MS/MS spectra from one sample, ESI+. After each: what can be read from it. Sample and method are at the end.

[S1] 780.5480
597.4844 <100>
721.4782 <68> C39H71NaO8P+
146.9818 <51> C2H5NaO4P+
780.5515 <42> precursor
575.5045 <28> C37H67O4+
222.8341 <4>
274.1637 <4> C13H24NO5+
520.6628 <4>
244.9077 <4>
Annotation: Likely formula C42H80NO8P ([M+Na]+, ion C42H80NNaO8P+). Class: Glycerophospholipids. Retention 1142 s.

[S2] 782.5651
723.4681 <100>
184.0166 <78>
722.5117 <28> C39H74NNaO7P+
599.5416 <14> C40H71O3+
598.4282 <11>
724.5770 <5>
597.6110 <4>
577.4145 <2>
721.4984 <2>
Annotation: Tentative composition C42H82NNaO8P+. Retention 1146 s.

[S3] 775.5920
146.9818 <100>
592.5292 <66> C37H70NO4+
570.5467 <51> C35H72NO4+
716.5219 <17> C39H75NO8P+
474.2973 <6> C24H45NO6P+
775.5953 <6> precursor
184.0732 <5> C5H15NO4P+
272.2968 <4>
591.5234 <2>
225.2216 <2>
Annotation: Tentative composition C42H84N2O8P+. A better scan would help confirm this. Retention 1169 s.

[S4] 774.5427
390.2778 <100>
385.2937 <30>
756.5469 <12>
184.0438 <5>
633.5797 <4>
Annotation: Tentative composition C45H77NO7P+. A better scan would help confirm this. Retention 1195 s.

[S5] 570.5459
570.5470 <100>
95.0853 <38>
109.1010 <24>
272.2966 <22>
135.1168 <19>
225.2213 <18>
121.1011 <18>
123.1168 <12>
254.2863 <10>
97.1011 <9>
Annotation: By mass alone: 135.1168 C10H15+, 123.1168 C9H15+, 121.1011 C9H13+, 109.1010 C8H13+, 97.1011 C7H13+, 95.0853 C7H11+. No confident formula. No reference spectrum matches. Retention 1197 s.

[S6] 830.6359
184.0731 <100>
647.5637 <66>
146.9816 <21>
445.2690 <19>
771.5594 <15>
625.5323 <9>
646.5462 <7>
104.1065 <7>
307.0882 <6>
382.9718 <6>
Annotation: By mass alone: 104.1065 C5H14NO+. No confident formula. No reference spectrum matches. Retention 1206 s.

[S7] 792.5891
184.0208 <100>
732.5309 <70> C43H75NO6P+
651.5477 <35> C40H76O4P+
733.5179 <24> C43H74O7P+
526.3260 <11>
731.6698 <9>
607.5706 <9>
734.5737 <4>
612.5660 <4>
606.6229 <3>
Annotation: Likely formula C46H82NO7P ([M+H]+, ion C46H83NO7P+). Class: Glycerophospholipids. Retention 1212 s.

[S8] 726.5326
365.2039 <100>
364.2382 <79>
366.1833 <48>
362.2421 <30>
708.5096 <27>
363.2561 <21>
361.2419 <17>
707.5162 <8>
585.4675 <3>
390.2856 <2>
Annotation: Tentative composition C41H75NO7P+. The selected precursor is its M+2 isotope peak. Retention 1215 s.

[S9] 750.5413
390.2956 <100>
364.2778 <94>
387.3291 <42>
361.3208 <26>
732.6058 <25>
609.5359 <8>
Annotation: Tentative composition C43H77NO7P+. A better scan would help confirm this. Retention 1220 s.

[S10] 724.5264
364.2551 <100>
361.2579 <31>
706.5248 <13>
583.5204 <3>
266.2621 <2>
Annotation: Tentative composition C41H75NO7P+. Retention 1222 s.

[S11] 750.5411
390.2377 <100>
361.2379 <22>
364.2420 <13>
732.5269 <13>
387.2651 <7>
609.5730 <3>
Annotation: Tentative composition C43H77NO7P+. A better scan would help confirm this. Retention 1230 s.

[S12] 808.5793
625.5162 <100>
749.5095 <66> C41H75NaO8P+
146.9818 <58> C2H5NaO4P+
808.5832 <40> precursor
603.5352 <32> C39H71O4+
465.2370 <3>
Annotation: Tentative composition C44H84NNaO8P+. Class: Glycerophospholipids. Retention 1258 s.

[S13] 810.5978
750.5940 <100> C45H83O6P+•
751.5370 <41>
184.0865 <40>
626.5999 <20>
749.6926 <11>
627.6619 <6>
625.6795 <4>
Annotation: Likely formula C46H84NO8P ([M+H]+, ion C46H85NO8P+). A better scan would help confirm this. Retention 1260 s.

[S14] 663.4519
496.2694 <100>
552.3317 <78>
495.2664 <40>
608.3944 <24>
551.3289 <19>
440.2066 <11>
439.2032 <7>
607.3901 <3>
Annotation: [M+H]+ of C42H63O4P, probably Tris(2,4-di-tert-butylphenyl)phosphate, CC(C)(C)c1ccc(OP(=O)(Oc2ccc(C(C)(C)C)cc2C(C)(C)C)Oc2ccc(C(C)(C)C)cc2C(C)(C)C)c(C(C)(C)C)c1. Retention 1270 s.

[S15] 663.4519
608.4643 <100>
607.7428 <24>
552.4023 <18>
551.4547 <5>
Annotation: The ion is C42H64O4P+. A better scan would help confirm this. Much of the strong signal is not assigned to this ion. Retention 1270 s.

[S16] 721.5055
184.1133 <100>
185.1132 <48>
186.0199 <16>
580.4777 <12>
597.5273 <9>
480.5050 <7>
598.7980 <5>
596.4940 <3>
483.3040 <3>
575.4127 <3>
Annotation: Tentative composition C38H73O12+. A better scan would help confirm this. Much of the strong signal is not assigned to this ion. Retention 1278 s.

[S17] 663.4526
608.4005 <100> C38H57O4P+•
552.3693 <16>
607.5094 <16>
551.3680 <4>
Annotation: [M+H]+ of C42H63O4P, probably Tris(2,4-di-tert-butylphenyl)phosphate, CC(C)(C)c1ccc(OP(=O)(Oc2ccc(C(C)(C)C)cc2C(C)(C)C)Oc2ccc(C(C)(C)C)cc2C(C)(C)C)c(C(C)(C)C)c1. Class: Organic phosphoric acids and derivatives. A better scan would help confirm this. Retention 1278 s.
Chance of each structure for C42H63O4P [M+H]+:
- 78% Tris(2,4-di-tert-butylphenyl)phosphate, CC(C)(C)c1ccc(OP(=O)(Oc2ccc(C(C)(C)C)cc2C(C)(C)C)Oc2ccc(C(C)(C)C)cc2C(C)(C)C)c(C(C)(C)C)c1
- 22% something else

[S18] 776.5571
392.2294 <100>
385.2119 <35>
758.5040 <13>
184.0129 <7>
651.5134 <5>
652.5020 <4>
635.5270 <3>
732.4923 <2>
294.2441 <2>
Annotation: The ion is C45H79NO7P+. A better scan would help confirm this. Retention 1290 s.

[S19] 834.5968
651.5327 <100>
775.5247 <46> C43H77NaO8P+
146.9819 <42> C2H5NaO4P+
629.5504 <23> C41H73O4+
834.5992 <23> precursor
184.0733 <4>
491.2537 <3>
Annotation: Tentative composition C46H86NNaO8P+. Class: Glycerophospholipids. Retention 1295 s.

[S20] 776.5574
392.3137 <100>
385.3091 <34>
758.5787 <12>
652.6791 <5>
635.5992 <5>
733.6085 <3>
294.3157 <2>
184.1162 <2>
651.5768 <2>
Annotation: The ion is C45H79NO7P+. A better scan would help confirm this. Retention 1299 s.

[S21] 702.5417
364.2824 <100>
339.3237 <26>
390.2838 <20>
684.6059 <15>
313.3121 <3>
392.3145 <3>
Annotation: Tentative composition C39H77NO7P+. A better scan would help confirm this. Retention 1308 s.

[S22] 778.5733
637.5304 <100> C39H74O4P+
390.2485 <50>
389.2770 <19>
418.2687 <13>
760.5363 <8>
392.2647 <8>
387.2471 <3>
361.3208 <3>
Annotation: Tentative composition C45H81NO7P+. Retention 1310 s.

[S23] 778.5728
392.2565 <100> C19H39NO5P+
387.2691 <42> C28H35O+
418.2934 <16> C25H40NO4+
760.5745 <15>
637.5211 <6>
361.2479 <3>
Annotation: Tentative composition C45H81NO7P+. Class: Glycerophospholipids. A better scan would help confirm this. Retention 1318 s.

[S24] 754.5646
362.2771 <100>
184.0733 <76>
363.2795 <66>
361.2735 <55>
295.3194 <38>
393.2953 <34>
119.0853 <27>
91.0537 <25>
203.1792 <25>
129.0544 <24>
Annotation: By mass alone: 129.0544 C6H9O3+, 119.0853 C9H11+, 91.0537 C7H7+. Often a marker: 91.0537 (benzyl or tropylium); isomers are possible. No confident formula. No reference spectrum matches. Retention 1322 s.

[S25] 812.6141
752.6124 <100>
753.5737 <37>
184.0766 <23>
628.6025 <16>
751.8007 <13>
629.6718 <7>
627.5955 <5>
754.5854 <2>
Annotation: The ion is C46H87NO8P+. Retention 1325 s.

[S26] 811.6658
184.0038 <100> C6H5N2O3P+•
752.4865 <17>
794.6449 <13>
793.6377 <10>
184.9933 <9>
753.4808 <5>
628.6162 <3>
751.5519 <2>
Annotation: Likely the lipid SM 42:3;O2 (C47H91N2O6P, [M+H]+). A better scan would help confirm this. Retention 1333 s.

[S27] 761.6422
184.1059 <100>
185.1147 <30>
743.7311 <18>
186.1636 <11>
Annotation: Tentative composition C43H88N2O6P+. The selected precursor is its M+2 isotope peak. Retention 1334 s.

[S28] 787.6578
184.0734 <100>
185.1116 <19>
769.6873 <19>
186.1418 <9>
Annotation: Tentative composition C45H90N2O6P+. The selected precursor is its M+2 isotope peak. Retention 1335 s.

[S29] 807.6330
624.5683 <100> C40H75NNaO2+
748.5609 <38> C42H80NNaO6P+
146.9818 <10> C2H5NaO4P+
807.6365 <4> precursor
602.5863 <2>
584.5765 <2>
Annotation: Tentatively the lipid SM 40:2;O2 (C45H89N2O6P, [M+Na]+). Retention 1344 s.

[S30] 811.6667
184.0996 <100> C12H12N2+•
793.7141 <19>
751.6069 <12>
752.5967 <8> C44H83NO6P+
627.5814 <2>
Annotation: Likely the lipid SM 42:3;O2 (C47H91N2O6P, [M+H]+). A better scan would help confirm this. Retention 1347 s.

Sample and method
Species: Homo sapiens
Instrument: LTQ Velos ETD
Material: blood plasma
Clinical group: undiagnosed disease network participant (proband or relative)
Method: LC-MS/MS lipidomics positive mode
Dataset: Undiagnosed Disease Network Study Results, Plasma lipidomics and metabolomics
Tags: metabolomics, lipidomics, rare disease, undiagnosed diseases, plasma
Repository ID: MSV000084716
